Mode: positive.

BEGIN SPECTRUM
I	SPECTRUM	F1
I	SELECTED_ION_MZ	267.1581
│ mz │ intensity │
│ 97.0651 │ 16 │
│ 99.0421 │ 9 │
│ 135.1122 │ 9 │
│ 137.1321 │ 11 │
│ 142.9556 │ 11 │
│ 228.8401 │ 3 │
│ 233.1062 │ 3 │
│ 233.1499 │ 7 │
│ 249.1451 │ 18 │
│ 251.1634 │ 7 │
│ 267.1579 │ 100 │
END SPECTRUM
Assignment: Best ion formula, uncertain: C15H23O4+. A better scan would help confirm this. Eluted at 128 s.

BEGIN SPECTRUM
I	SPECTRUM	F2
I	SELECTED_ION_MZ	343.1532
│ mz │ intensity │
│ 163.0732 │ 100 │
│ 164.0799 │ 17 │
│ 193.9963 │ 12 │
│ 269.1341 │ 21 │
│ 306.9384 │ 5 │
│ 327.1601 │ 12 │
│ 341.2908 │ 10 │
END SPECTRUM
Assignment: Composition C20H23O5+; not identified further. A better scan would help confirm this. Much of the strong signal is not assigned to this ion. Eluted at 130 s.

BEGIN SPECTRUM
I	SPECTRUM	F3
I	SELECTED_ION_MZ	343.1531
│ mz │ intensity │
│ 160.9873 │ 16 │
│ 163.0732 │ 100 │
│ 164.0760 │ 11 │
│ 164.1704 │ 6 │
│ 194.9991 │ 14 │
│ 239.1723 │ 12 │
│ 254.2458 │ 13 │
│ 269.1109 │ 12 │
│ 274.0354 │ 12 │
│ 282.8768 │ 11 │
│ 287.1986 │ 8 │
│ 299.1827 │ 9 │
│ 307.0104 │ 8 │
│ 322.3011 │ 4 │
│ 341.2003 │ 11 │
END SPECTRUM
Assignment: Best ion formula, uncertain: C20H23O5+. Much of the strong signal is not assigned to this ion. Eluted at 133 s.

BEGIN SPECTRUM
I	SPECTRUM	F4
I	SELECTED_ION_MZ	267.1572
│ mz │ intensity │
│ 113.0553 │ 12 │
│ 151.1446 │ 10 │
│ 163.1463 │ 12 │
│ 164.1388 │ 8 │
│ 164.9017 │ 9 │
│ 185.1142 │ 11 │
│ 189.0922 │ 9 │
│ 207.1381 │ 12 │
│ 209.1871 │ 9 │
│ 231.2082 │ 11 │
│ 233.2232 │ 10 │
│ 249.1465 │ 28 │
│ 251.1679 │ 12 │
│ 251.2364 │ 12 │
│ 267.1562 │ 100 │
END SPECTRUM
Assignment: Best ion formula, uncertain: C15H23O4+. A better scan would help confirm this. Eluted at 145 s.

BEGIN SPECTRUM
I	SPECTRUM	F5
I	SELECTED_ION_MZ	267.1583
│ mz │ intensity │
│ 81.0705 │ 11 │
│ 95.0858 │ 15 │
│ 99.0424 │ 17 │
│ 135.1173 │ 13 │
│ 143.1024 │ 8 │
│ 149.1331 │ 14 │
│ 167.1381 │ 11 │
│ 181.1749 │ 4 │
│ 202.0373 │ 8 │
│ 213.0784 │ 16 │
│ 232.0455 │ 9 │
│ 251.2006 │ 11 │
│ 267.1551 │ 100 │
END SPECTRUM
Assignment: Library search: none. Formula: undetermined. Precursor loses C5H8O4 to 135.1173. Low-mass fragments fit 149.1331 C11H17+, 135.1173 C10H15+, 95.0858 C7H11+, 81.0705 C6H9+. Eluted at 146 s.

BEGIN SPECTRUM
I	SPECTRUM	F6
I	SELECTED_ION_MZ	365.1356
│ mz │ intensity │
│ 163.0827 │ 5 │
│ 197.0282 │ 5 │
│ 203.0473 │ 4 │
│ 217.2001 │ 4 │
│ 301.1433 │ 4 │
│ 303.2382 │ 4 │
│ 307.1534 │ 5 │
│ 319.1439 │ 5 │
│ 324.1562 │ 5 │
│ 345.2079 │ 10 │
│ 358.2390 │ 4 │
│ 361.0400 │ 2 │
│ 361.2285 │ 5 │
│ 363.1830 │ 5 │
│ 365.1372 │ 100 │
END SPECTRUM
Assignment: Best ion formula, uncertain: C20H22NaO5+. Another ion of the same compound would help confirm this. Eluted at 148 s.

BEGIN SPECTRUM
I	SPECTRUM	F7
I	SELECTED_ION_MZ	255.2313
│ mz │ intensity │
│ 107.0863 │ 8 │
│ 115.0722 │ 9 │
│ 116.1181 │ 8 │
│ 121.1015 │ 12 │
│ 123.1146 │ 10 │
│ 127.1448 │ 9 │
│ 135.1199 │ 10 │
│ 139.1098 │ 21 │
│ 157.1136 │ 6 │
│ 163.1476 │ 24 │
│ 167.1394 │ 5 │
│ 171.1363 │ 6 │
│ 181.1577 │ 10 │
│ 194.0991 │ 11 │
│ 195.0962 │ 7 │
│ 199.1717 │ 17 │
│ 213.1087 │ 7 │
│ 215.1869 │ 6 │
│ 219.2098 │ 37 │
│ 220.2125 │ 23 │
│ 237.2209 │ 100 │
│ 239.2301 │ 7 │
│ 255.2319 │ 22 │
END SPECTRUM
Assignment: C16H31O2+; most likely C16H30O2 as [M+H]+. No structure assigned. Confidence 0.81. Eluted at 153 s.
Annotated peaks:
255.2319 = precursor
237.2209 = C16H29O+
219.2098 = C16H27+
181.1577 = C12H21O+
171.1363 = C10H19O2+
121.1015 = C9H13+
107.0863 = C8H11+

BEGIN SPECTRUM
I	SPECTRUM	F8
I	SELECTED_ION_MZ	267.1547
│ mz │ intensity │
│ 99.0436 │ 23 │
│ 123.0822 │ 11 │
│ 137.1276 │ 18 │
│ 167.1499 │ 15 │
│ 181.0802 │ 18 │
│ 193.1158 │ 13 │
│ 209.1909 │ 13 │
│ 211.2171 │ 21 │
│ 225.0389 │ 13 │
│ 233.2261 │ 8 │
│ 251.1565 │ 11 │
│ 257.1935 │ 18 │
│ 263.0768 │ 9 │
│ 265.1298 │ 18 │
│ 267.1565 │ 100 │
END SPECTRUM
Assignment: Composition C13H24NaO4+; not identified further. A better scan would help confirm this. Much of the strong signal is not assigned to this ion. Eluted at 156 s.

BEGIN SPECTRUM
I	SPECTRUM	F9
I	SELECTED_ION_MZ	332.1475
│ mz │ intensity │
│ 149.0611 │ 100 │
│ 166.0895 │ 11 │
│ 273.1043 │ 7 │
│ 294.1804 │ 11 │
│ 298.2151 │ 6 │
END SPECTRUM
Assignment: Best ion formula, uncertain: C18H22NO5+. A better scan would help confirm this. Eluted at 159 s.

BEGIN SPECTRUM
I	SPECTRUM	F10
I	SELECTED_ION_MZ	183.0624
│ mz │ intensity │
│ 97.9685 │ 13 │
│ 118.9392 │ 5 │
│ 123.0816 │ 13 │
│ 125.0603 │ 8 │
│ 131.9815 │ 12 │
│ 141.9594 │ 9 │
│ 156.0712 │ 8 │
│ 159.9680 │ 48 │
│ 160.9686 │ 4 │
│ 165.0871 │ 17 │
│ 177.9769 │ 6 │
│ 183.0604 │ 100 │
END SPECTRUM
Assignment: Reads as inorganic or metal-containing ion. A better scan would help confirm this. Confidence 0.60. Eluted at 161 s.

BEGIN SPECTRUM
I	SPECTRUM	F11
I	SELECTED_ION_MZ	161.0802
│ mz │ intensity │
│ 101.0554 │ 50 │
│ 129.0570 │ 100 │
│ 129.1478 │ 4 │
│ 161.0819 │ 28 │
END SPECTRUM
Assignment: C7H13O4+; most likely C7H12O4 as [M+H]+. No structure assigned. Much of the strong signal is not assigned to this ion. Eluted at 166 s.

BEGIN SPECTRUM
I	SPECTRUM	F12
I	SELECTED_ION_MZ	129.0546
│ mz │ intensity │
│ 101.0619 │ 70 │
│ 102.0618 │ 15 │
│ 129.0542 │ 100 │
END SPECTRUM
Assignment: Best ion formula, uncertain: C6H9O3+. A better scan would help confirm this. Eluted at 167 s.

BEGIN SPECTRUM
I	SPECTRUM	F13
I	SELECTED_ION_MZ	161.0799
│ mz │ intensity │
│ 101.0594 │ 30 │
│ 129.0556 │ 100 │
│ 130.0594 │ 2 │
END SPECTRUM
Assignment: C7H13O4+; most likely C7H12O4 as [M+H]+. No structure assigned. Confidence 0.86. Eluted at 167 s.
Annotated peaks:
129.0556 = C6H9O3+
101.0594 = C5H9O2+

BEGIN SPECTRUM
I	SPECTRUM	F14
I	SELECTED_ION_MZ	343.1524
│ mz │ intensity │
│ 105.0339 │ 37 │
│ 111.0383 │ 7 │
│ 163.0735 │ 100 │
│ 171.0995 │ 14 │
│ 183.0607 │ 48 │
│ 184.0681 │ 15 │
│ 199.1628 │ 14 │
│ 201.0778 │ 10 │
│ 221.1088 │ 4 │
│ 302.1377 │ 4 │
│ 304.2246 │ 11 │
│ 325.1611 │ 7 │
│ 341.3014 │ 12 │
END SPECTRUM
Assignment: Best ion formula, uncertain: C20H23O5+. A better scan would help confirm this. Much of the strong signal is not assigned to this ion. Eluted at 169 s.

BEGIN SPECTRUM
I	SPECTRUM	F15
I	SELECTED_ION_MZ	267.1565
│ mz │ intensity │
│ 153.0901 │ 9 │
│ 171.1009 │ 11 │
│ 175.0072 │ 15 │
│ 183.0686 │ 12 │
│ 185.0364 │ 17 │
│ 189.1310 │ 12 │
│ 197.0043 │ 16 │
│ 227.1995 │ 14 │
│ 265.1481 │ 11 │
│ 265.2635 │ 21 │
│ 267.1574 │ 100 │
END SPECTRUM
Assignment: Best ion formula, uncertain: C15H23O4+. A better scan would help confirm this. Eluted at 169 s.

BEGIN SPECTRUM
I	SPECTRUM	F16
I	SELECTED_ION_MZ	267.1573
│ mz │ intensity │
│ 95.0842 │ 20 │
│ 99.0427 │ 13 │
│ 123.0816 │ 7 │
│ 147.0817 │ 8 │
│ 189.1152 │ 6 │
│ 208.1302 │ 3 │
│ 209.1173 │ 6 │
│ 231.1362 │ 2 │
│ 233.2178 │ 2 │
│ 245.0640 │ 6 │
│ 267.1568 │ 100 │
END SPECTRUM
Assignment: Best ion formula, uncertain: C15H23O4+. A better scan would help confirm this. Confidence 0.76. Eluted at 174 s.
Ranked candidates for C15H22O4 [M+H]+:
CC1=COC2OC3(C)CCC4C(C)CCC1C24OO3 31%
1alpha,15-Dihydroxymarasmene, CC1(C)CCC(O)C23C(O)OC4OCC(=CCC12)C43 4%
none of these 65%
Annotated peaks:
267.1568 = precursor
231.1362 = C15H19O2+
209.1173 = C12H17O3+
123.0816 = C8H11O+
99.0427 = C5H7O2+
95.0842 = C7H11+

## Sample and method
Mass spectrometer: maXis
Sample metadata: run type: blank
Project: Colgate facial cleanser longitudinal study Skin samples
